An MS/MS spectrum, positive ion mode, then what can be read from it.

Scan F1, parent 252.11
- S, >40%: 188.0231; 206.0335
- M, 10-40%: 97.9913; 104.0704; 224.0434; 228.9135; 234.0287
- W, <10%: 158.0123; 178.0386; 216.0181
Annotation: Reads as calcium adduct ion (CaC6H20N4O4+). Estimated probability 0.68. Eluted at 122 s.

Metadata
MS platform: Dionex UltiMate 3000 RSLC System (Thermo)
Preparation in this study: DNA digested to nucleosides; reverse-phase UPLC ( HSS T3 C18) on Dionex UltiMate 3000, Q Exactive Orbitrap, ESI positive mode.
Run type: standard
Material: deoxyadenosine
Project: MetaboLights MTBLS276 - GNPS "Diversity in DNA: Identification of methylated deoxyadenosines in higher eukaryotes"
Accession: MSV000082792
